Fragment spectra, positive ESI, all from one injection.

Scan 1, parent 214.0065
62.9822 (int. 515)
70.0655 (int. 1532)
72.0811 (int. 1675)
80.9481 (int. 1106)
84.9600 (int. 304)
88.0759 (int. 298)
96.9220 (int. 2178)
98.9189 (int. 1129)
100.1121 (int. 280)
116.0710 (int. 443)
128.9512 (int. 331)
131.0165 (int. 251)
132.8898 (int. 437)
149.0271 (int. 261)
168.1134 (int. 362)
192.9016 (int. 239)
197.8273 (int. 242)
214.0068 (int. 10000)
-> Reads as inorganic or metal-containing ion. (p = 0.80). RT 0.3 min.

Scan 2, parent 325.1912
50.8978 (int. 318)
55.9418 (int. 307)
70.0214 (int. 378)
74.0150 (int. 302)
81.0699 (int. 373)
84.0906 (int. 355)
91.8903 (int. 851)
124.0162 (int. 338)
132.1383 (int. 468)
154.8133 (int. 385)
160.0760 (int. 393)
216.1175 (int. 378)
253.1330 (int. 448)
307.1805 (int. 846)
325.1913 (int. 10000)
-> Neutral losses: H2O to 307.1805. Best ion formula, uncertain: C20H25N2O2+. RT 2.6 min.

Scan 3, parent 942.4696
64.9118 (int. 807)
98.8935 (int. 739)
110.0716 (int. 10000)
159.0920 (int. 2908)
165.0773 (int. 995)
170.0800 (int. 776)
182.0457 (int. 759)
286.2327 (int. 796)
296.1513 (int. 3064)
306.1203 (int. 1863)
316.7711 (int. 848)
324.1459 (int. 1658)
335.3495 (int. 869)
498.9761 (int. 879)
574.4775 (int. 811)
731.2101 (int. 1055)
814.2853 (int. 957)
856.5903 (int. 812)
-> [M+H]+ of C43H63N11O13; a weak lead is CC(C)CC(NC(=O)C(CC(C)C)NC(=O)C(CO)NC(=O)C(C)NC(=O)C(CO)NC(=O)C(CCC(=O)O)NC(=O)C(Cc1c[nH]c2ccccc12)NC(=O)C(N)Cc1cnc[nH]1)C(=O)O or something close to it. A better scan would help confirm this. (p = 0.61). RT 2.8 min.
Structure candidates for C43H63N11O13 [M+H]+, most likely first: 0.61 CC(C)CC(NC(=O)C(CC(C)C)NC(=O)C(CO)NC(=O)C(C)NC(=O)C(CO)NC(=O)C(CCC(=O)O)NC(=O)C(Cc1c[nH]c2ccccc12)NC(=O)C(N)Cc1cnc[nH]1)C(=O)O; 0.39 other

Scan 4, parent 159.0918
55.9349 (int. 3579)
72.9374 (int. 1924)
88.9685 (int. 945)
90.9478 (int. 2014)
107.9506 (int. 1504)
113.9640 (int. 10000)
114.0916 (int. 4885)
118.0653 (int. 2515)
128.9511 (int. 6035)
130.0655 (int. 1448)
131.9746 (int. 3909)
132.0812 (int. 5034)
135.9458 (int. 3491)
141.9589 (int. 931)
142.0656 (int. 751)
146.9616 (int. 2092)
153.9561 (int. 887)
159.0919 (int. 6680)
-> Neutral losses: HCN to 132.0812. Best ion formula, uncertain: C10H11N2+. Some main peaks are unassigned, so the spectrum may be mixed. RT 1.0 min.

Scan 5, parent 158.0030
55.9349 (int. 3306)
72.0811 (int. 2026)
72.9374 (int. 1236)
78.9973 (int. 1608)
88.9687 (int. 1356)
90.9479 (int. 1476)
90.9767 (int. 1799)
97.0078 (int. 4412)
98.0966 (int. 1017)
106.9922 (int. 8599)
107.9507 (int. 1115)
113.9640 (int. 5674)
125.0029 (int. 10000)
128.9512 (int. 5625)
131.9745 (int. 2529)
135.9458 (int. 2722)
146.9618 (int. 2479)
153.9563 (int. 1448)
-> No confident match or formula. RT 2.8 min.

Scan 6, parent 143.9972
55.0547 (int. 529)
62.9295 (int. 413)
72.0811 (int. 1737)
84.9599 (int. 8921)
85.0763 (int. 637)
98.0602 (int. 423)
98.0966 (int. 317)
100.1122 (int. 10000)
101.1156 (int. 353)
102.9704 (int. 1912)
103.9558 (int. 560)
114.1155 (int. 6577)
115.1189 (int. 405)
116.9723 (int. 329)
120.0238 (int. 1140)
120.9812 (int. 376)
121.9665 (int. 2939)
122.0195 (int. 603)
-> No annotation. RT 3.2 min.

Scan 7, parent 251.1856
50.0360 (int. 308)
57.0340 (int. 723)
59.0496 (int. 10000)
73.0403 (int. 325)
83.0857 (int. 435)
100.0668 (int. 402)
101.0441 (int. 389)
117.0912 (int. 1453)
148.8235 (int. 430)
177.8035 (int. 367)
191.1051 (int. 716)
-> [M+H]+ of C12H26O5; best candidate, uncertain: Tetrapropylene glycol, CC(O)COC(C)COC(C)COC(C)CO. Class: Organooxygen compounds. (p = 0.51). RT 2.7 min.
Structure candidates for C12H26O5 [M+H]+, most likely first: 0.51 Tetrapropylene glycol, CC(O)COC(C)COC(C)COC(C)CO; 0.07 CC(O)COCC(C)OC(C)COCC(C)O; 0.06 1-[2-[2-(2-hydroxypropoxy)propoxy]propoxy]propan-2-ol, CC(O)COCC(C)OCC(C)OCC(C)O; 0.04 3-[3-[3-(3-hydroxypropoxy)propoxy]propoxy]propan-1-ol, OCCCOCCCOCCCOCCCO; 0.32 other

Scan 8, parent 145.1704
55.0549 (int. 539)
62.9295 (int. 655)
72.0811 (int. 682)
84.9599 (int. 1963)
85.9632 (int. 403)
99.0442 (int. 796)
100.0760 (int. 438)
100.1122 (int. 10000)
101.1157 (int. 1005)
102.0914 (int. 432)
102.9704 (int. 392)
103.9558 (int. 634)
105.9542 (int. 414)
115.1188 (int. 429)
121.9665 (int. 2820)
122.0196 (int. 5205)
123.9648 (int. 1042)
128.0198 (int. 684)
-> Neutral losses: C2H7N to 100.1122. Ion C8H21N2+, likely [M+H]+ of C8H20N2; structure open. Some main peaks are unassigned, so the spectrum may be mixed. RT 2.1 min.

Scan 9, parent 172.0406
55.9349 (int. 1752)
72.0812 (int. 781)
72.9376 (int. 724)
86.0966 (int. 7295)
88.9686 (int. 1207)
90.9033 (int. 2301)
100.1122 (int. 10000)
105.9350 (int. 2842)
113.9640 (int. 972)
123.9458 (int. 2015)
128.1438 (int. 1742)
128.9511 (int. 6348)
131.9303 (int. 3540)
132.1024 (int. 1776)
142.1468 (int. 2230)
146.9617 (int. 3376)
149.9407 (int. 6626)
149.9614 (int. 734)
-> Composition C5H11NNaO2S+; not identified further. Another ion of the same compound would help confirm this. Some main peaks are unassigned, so the spectrum may be mixed. RT 0.3 min.

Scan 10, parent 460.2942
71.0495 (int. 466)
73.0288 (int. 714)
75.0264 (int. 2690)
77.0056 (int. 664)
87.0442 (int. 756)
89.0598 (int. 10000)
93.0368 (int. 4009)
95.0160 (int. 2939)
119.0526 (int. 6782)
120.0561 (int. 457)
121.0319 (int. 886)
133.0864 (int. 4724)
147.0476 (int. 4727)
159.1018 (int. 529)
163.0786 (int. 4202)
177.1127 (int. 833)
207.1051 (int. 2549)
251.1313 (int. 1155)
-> Fragments with one fitting formula: 133.0864 C6H13O3+, 89.0598 C4H9O2+, 87.0442 C4H7O2+. Possible markers: 133.0864 (polyethylene glycol unit), 89.0598 (polyethylene glycol unit). RT 3.2 min.

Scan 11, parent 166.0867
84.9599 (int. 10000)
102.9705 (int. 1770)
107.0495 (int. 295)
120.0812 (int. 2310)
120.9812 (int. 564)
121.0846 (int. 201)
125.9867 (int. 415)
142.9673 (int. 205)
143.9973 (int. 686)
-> Neutral losses: CH2O2 to 120.0812. Composition C9H12NO2+; not identified further. Some main peaks are unassigned, so the spectrum may be mixed. RT 0.8 min.

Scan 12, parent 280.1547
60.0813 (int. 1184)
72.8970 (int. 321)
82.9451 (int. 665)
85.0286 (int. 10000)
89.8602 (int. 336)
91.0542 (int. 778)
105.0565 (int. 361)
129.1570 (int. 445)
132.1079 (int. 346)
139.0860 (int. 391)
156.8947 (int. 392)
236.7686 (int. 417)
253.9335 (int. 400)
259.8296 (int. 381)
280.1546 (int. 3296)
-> Best ion formula, uncertain: C15H22NO4+. A better scan would help confirm this. (p = 0.70). RT 2.3 min.

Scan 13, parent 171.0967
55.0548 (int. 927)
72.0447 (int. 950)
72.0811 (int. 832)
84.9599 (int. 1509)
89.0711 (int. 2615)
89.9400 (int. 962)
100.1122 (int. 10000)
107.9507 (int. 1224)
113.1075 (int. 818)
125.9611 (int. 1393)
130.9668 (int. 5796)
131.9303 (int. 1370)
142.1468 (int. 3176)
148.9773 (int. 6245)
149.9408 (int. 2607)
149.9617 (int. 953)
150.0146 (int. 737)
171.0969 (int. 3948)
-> Fragments with one fitting formula: 113.1075 C6H13N2+, 72.0811 C4H10N+, 55.0548 C4H7+. RT 1.3 min.

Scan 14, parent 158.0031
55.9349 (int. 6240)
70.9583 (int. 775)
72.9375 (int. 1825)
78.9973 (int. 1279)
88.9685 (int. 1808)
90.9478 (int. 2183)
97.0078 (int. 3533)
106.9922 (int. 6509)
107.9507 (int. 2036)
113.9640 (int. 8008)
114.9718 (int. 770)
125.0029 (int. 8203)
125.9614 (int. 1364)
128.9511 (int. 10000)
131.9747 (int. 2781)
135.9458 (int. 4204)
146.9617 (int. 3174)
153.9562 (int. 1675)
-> Reads as inorganic or metal-containing ion. A better scan would help confirm this. (p = 0.78). RT 1.6 min.

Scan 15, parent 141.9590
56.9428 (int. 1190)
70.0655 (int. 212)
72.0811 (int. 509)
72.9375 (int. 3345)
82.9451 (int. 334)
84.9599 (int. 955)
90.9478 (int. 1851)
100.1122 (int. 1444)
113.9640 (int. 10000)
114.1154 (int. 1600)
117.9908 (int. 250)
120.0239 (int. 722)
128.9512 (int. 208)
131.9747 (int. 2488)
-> Reads as inorganic or metal-containing ion. (p = 0.80). RT 0.4 min.

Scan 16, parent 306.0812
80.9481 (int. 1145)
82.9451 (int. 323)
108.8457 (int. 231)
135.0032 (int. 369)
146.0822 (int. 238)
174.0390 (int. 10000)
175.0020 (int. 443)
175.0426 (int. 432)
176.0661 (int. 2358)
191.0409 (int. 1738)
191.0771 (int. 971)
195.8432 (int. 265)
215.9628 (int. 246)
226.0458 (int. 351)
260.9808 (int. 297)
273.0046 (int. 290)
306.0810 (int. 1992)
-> Neutral losses: C5H8O4 to 174.0390. [M+Na]+ of C10H13N5O5; a weak lead is Guanosine, Nc1nc2c(ncn2C2OC(CO)C(O)C2O)c(=O)[nH]1 or something close to it. Class: Purine nucleosides. (p = 0.61). RT 0.4 min.
Structure candidates for C10H13N5O5 [M+Na]+, most likely first: 0.37 Guanosine, Nc1nc2c(ncn2C2OC(CO)C(O)C2O)c(=O)[nH]1; 0.04 Crotonoside, Nc1nc(O)nc2c1ncn2C1OC(CO)C(O)C1O; 0.03 9-pentofuranosyl-9H-purin-6-amine 1-oxide, N=c1c2ncn(C3OC(CO)C(O)C3O)c2ncn1O; 0.56 other

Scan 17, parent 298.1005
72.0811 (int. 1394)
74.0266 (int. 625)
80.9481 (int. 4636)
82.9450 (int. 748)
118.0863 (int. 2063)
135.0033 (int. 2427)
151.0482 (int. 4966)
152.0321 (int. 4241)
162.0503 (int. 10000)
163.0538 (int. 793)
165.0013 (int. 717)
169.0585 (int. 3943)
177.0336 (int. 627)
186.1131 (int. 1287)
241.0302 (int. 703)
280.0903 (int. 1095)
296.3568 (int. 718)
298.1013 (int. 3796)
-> Neutral losses: H2O to 280.0903, C5H7NO3 to 169.0585. Best ion formula, uncertain: C10H17N3NaO6+. Class: Carboxylic acids and derivatives. Another ion of the same compound would help confirm this. (p = 0.90). RT 0.3 min.

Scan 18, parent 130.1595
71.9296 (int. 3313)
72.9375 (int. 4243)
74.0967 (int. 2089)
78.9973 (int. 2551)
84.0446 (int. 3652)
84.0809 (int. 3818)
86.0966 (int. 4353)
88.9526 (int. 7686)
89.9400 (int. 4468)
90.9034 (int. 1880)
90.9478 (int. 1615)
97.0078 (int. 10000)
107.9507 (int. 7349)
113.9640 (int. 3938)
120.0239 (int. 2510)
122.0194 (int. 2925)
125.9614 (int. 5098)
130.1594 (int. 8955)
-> Neutral losses: C4H8 to 74.0967. Best ion formula, uncertain: C8H20N+. A better scan would help confirm this. Some main peaks are unassigned, so the spectrum may be mixed. RT 1.3 min.

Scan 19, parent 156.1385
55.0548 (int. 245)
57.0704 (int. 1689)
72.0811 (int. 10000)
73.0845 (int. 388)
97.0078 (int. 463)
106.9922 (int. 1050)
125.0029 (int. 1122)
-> Ion C9H18NO+, likely [M+H]+ of C9H17NO; structure open. (p = 0.81). RT 3.1 min.

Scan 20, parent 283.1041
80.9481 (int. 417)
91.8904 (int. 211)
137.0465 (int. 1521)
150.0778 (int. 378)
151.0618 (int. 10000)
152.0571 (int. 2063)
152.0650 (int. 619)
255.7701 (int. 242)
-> Neutral losses: C5H8O4 to 151.0618, C6H10O4 to 137.0465. Ion C11H15N4O5+, likely [M+H]+ of C11H14N4O5; structure open. (p = 0.73). RT 0.5 min.
Structure candidates for C11H14N4O5 [M+H]+, most likely first: 0.20 1-Methylinosine, Cn1cnc2c(ncn2C2OC(CO)C(O)C2O)c1=O; 0.15 6-O-methylinosine, COc1ncnc2c1ncn2C1OC(CO)C(O)C1O; 0.03 Cn1cnc(=O)c2ncn(C3OC(CO)C(O)C3O)c21; 0.03 dehydrocoformycin, O=C1CNC=Nc2c1ncn2C1OC(CO)C(O)C1O; 0.59 other

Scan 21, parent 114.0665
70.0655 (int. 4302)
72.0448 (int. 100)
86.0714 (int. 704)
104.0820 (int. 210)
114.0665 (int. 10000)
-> Neutral losses: CO to 86.0714. Composition C4H8N3O+; not identified further. RT 0.3 min.

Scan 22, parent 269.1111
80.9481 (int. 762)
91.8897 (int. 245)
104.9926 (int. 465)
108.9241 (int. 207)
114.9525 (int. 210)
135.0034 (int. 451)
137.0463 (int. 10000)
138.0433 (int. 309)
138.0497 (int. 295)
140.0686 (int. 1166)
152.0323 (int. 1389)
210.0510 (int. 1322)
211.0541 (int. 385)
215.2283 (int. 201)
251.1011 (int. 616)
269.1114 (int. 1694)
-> Neutral losses: C5H7NO3 to 140.0686. Best ion formula, uncertain: C10H18N2NaO5+. RT 0.5 min.

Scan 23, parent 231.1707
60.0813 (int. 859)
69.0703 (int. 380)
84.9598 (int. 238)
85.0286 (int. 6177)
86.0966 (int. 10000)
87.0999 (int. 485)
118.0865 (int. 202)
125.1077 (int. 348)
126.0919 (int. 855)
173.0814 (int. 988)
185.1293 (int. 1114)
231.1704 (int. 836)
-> Neutral losses: C2H6O to 185.1293. Ion C11H23N2O3+, likely [M+H]+ of C11H22N2O3; structure open. Class: Carboxylic acids and derivatives. (p = 0.94). RT 0.7 min.
Structure candidates for C11H22N2O3 [M+H]+, most likely first: 0.11 H-Ile-Val-OH, CCC(C)C(N)C(=O)NC(C(=O)O)C(C)C; 0.05 Leucylvaline, CC(C)CC(N)C(=O)NC(C(=O)O)C(C)C; 0.84 other

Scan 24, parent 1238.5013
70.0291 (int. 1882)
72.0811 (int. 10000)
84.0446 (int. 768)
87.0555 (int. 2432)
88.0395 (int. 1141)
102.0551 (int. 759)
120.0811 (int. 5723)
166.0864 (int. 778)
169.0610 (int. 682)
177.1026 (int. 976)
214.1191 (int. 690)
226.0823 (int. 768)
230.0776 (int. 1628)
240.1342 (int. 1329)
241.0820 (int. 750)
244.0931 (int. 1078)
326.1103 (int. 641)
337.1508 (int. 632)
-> Fragments with one fitting formula: 120.0811 C8H10N+, 87.0555 C3H7N2O+, 72.0811 C4H10N+. Possible markers: 120.0811 (phenylalanine immonium). RT 3.1 min.

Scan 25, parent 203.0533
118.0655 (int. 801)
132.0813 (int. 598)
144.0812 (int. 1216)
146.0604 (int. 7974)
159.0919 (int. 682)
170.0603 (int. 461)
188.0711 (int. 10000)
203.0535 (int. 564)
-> Probably not a sample metabolite as such: calcium adduct ion, CaC6H15N2OS+. (p = 0.60). RT 0.9 min.

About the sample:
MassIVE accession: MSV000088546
